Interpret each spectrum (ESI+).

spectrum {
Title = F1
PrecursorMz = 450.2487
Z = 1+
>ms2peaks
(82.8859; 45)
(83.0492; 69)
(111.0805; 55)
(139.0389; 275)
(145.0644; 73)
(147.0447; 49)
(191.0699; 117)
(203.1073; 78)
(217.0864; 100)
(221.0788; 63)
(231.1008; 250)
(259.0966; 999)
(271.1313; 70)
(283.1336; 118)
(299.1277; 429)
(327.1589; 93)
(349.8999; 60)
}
Fragments with one fitting formula: 139.0389 C7H7O3+, 111.0805 C7H11O+, 83.0492 C5H7O+. It comes off at 305 s.

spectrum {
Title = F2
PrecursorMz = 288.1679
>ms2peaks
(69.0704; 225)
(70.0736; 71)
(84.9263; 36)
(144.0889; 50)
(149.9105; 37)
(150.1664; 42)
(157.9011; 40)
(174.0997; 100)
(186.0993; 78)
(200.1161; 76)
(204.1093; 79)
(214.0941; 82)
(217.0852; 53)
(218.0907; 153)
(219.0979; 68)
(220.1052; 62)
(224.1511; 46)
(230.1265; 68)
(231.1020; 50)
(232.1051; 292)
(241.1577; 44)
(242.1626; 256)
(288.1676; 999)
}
Losses from the precursor: CH2O2 to 242.1626, C4H8 to 232.1051, CH2O2 + H2O to 224.1511, C5H8 to 220.1052. Fragments with one fitting formula: 69.0704 C5H9+. It comes off at 163 s.

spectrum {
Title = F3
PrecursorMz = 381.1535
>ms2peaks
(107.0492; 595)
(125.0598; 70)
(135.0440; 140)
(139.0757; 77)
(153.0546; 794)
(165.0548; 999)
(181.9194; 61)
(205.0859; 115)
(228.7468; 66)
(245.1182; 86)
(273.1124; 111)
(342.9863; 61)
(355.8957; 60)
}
[M+H]+ of C19H24O8; best candidate, uncertain: COC(=O)c1c(C)cc(OC2=C(C)C(=O)C(O)C(C)(OC)C2O)c(C)c1O. Likely class: Benzene and substituted derivatives. It comes off at 169 s.
Ranked candidates for C19H24O8 [M+H]+: 0.68 COC(=O)c1c(C)cc(OC2=C(C)C(=O)C(O)C(C)(OC)C2O)c(C)c1O; 0.24 COC(=O)c1c(C)cc(O)c(C)c1OC1C(=O)C(C)=C(O)C(O)C1(C)OC; 0.08 something else
Annotated peaks: m/z 273.1124 C16H17O4+; m/z 245.1182 C15H17O3+; m/z 205.0859 C12H13O3+; m/z 165.0548 C9H9O3+; m/z 153.0546 C8H9O3+; m/z 139.0757 C8H11O2+; m/z 135.0440 C8H7O2+; m/z 125.0598 C7H9O2+; m/z 107.0492 C7H7O+

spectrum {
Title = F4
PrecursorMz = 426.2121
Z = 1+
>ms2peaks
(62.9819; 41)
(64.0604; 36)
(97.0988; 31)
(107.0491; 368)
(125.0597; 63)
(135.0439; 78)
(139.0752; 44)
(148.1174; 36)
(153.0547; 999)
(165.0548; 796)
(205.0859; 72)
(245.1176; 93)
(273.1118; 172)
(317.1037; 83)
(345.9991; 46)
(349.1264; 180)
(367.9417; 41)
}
Ion C21H32NO8+, likely [M+NH4]+ of C21H28O8; structure open. It comes off at 167 s.
Annotated peaks: m/z 245.1176 C15H17O3+; m/z 205.0859 C12H13O3+; m/z 165.0548 C9H9O3+; m/z 153.0547 C8H9O3+; m/z 139.0752 C8H11O2+; m/z 135.0439 C8H7O2+; m/z 125.0597 C7H9O2+; m/z 107.0491 C7H7O+

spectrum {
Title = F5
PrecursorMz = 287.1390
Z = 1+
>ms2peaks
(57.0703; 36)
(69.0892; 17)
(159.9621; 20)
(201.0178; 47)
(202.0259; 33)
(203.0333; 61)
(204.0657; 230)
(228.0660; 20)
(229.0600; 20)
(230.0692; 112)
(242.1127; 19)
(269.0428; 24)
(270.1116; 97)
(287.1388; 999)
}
Ion C16H19N2O3+, likely [M+H]+ of C16H18N2O3; structure open. It comes off at 110 s.
Ranked candidates for C16H18N2O3 [M+H]+: 0.08 Quinolactacin C, CCC(C)C1(O)NC(=O)c2c1n(C)c1ccccc1c2=O; 0.05 Quinolactacin D1/D2, CC(C)CC1(O)NC(=O)c2c1n(C)c1ccccc1c2=O; 0.87 something else
Annotated peaks: m/z 287.1388 C16H19N2O3+ precursor; m/z 270.1116 C16H16NO3+; m/z 230.0692 C12H10N2O3+•; m/z 229.0600 C12H9N2O3+; m/z 228.0660 C13H10NO3+; m/z 204.0657 C11H10NO3+; m/z 57.0703 C4H9+

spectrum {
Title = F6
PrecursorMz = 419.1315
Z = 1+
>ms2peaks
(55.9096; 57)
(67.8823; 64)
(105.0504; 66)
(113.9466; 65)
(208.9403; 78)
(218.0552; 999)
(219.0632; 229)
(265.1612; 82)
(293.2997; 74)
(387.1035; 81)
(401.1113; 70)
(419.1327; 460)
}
Best ion formula, uncertain: C19H24NaO9+. It comes off at 149 s.
Annotated peaks: m/z 419.1327 C19H24NaO9+ precursor; m/z 219.0632 C10H12NaO4+; m/z 218.0552 C10H11NaO4+•

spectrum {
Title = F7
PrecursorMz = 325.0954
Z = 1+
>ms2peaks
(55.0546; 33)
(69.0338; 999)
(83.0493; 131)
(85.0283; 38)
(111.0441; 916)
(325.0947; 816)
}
Candidate ion formulas, none certain: C12H21O8S+ 0.89. Top candidate: [M+H]+ of C12H20O8S. Under C12H21O8S+: fragments: 111.0441 C6H7O2+, 83.0493 C5H7O+, 69.0338 C4H5O+. It comes off at 128 s.

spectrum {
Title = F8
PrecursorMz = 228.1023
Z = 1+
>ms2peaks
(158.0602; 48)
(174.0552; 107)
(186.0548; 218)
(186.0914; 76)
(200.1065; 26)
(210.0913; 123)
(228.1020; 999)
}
Likely 2,2-dimethyl-4aH-pyrano[3,2-c]quinolin-5-one, CC1(C)C=CC2C(=O)N=c3ccccc3=C2O1 (C14H13NO2, [M+H]+). Likely class: Quinolines and derivatives. It comes off at 326 s.
Ranked candidates for C14H13NO2 [M+H]+: 0.75 2,2-dimethyl-4aH-pyrano[3,2-c]quinolin-5-one, CC1(C)C=CC2C(=O)N=c3ccccc3=C2O1; 0.25 something else
Annotated peaks: m/z 228.1020 C14H14NO2+ precursor; m/z 210.0913 C14H12NO+; m/z 200.1065 C13H14NO+; m/z 186.0914 C12H12NO+; m/z 186.0548 C11H8NO2+; m/z 174.0552 C10H8NO2+; m/z 158.0602 C10H8NO+

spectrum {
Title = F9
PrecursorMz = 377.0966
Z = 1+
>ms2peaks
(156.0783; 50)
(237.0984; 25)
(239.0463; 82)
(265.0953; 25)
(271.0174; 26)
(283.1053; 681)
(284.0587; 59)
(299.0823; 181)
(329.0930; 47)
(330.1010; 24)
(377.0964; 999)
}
[M+Na]+ of C16H22N2O3S2; probably Gliovictin, CSC1(CO)C(=O)N(C)C(Cc2ccccc2)(SC)C(=O)N1C or a near isomer. It comes off at 241 s.
Ranked candidates for C16H22N2O3S2 [M+Na]+: 0.73 Gliovictin, CSC1(CO)C(=O)N(C)C(Cc2ccccc2)(SC)C(=O)N1C; 0.03 CSC1(CO)NC(=O)C(Cc2ccccc2C)(SC)N(C)C1=O (in silico); 0.24 something else
Annotated peaks: m/z 377.0964 C16H22N2NaO3S2+ precursor; m/z 329.0930 C15H18N2NaO3S+; m/z 299.0823 C14H16N2NaO2S+; m/z 283.1053 C14H16N2NaO3+; m/z 239.0463 C8H12N2NaO3S+; m/z 156.0783 C9H11NNa+

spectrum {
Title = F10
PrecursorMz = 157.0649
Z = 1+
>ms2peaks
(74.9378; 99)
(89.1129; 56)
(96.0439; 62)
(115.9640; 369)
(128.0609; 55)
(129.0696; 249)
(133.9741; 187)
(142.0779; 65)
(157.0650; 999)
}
Ion formula C11H9O+; adduct and structure open. May be an in-source fragment. It comes off at 348 s.

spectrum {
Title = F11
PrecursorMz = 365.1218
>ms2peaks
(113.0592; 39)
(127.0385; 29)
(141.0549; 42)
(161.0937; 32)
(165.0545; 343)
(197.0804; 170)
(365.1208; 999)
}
Candidate ion formulas, none certain: C16H22NaO8+ 0.19. Fragments with one fitting formula: 141.0549 C7H9O3+. It comes off at 157 s.

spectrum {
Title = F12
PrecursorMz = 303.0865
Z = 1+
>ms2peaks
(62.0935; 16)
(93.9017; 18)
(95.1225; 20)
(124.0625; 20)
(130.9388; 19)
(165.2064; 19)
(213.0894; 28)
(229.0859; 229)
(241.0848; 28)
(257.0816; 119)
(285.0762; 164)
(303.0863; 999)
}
Ion C16H15O6+, likely [M+H]+ of C16H14O6; structure open. It comes off at 210 s.
Annotated peaks: m/z 303.0863 C16H15O6+ precursor; m/z 285.0762 C16H13O5+; m/z 257.0816 C15H13O4+; m/z 229.0859 C14H13O3+

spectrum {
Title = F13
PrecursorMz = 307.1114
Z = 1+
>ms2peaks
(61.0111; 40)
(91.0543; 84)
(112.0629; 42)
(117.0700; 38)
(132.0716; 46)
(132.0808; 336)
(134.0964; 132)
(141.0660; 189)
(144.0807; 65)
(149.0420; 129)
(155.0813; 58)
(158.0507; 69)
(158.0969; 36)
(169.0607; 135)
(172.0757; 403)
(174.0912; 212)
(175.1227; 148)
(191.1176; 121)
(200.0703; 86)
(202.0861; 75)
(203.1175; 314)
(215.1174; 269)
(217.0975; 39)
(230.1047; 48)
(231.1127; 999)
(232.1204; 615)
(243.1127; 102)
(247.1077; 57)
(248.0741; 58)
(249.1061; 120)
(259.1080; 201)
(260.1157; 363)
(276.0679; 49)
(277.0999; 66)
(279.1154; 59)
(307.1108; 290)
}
Ion C15H19N2O3S+, likely [M+H]+ of C15H18N2O3S; structure open. It comes off at 239 s.
Ranked candidates for C15H18N2O3S [M+H]+: 0.46 CSC1(CO)C(=O)N(C)C(=Cc2ccccc2)C(=O)N1C; 0.54 something else
Annotated peaks: m/z 307.1108 C15H19N2O3S+ precursor; m/z 279.1154 C14H19N2O2S+; m/z 277.0999 C14H17N2O2S+; m/z 276.0679 C14H14NO3S+; m/z 260.1157 C14H16N2O3+•; m/z 259.1080 C14H15N2O3+; m/z 249.1061 C13H17N2OS+; m/z 248.0741 C13H14NO2S+; m/z 247.1077 C13H15N2O3+; m/z 243.1127 C14H15N2O2+; m/z 232.1204 C13H16N2O2+•; m/z 231.1127 C13H15N2O2+; m/z 215.1174 C13H15N2O+; m/z 203.1175 C12H15N2O+; m/z 202.0861 C12H12NO2+; m/z 200.0703 C12H10NO2+; m/z 191.1176 C11H15N2O+; m/z 175.1227 C11H15N2+; m/z 174.0912 C11H12NO+; m/z 172.0757 C11H10NO+; m/z 169.0607 C7H9N2O3+; m/z 155.0813 C7H11N2O2+; m/z 149.0420 C9H9S+; m/z 144.0807 C10H10N+; m/z 141.0660 C6H9N2O2+; m/z 134.0964 C9H12N+; m/z 132.0808 C9H10N+; m/z 91.0543 C7H7+

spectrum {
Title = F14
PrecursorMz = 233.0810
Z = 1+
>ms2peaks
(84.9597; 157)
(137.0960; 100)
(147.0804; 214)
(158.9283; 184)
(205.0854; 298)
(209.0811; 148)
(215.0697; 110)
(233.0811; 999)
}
Ion formula C13H13O4+; adduct and structure open. It comes off at 310 s.
Ranked candidates for C13H14O5 [M+H-H2O]+: 0.30 Citrinin, CC1=C2C(=COC(C)C2C)C(=O)C(C(=O)O)=C1O; 0.70 something else
Annotated peaks: m/z 233.0811 C13H13O4+ precursor; m/z 215.0697 C13H11O3+; m/z 205.0854 C12H13O3+; m/z 147.0804 C10H11O+

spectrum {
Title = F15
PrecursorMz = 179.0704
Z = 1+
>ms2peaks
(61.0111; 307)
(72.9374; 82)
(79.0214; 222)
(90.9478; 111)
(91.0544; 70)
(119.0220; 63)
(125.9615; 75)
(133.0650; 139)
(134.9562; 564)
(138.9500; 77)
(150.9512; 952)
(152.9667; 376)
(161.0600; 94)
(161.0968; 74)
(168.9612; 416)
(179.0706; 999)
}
Ion formula C10H11O3+; adduct and structure open. May be an in-source fragment. Much of the strong signal is not assigned to this ion. It comes off at 127 s.

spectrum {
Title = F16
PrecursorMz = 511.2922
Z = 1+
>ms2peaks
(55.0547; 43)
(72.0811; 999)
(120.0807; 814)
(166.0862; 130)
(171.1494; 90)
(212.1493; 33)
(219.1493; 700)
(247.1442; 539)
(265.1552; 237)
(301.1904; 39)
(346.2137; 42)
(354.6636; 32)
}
[M+H]+ of C28H38N4O5; probably Bilaid A, CC(C)C(NC(=O)C(N)Cc1ccccc1)C(=O)NC(C(=O)NC(Cc1ccccc1)C(=O)O)C(C)C or a near isomer. It comes off at 342 s.
Ranked candidates for C28H38N4O5 [M+H]+: 0.72 Bilaid A, CC(C)C(NC(=O)C(N)Cc1ccccc1)C(=O)NC(C(=O)NC(Cc1ccccc1)C(=O)O)C(C)C; 0.28 something else
Annotated peaks: m/z 265.1552 C14H21N2O3+; m/z 247.1442 C14H19N2O2+; m/z 219.1493 C13H19N2O+; m/z 171.1494 C9H19N2O+; m/z 166.0862 C9H12NO2+; m/z 120.0807 C8H10N+; m/z 72.0811 C4H10N+; m/z 55.0547 C4H7+

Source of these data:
Acquired on: Q Exactive
Preparation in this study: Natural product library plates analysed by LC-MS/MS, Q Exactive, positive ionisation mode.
Method: Q Exactive, positive mode
Material: natural product library plate
Project: NIH NPAC ACONN Natural Products - Q-Exactive - Positive
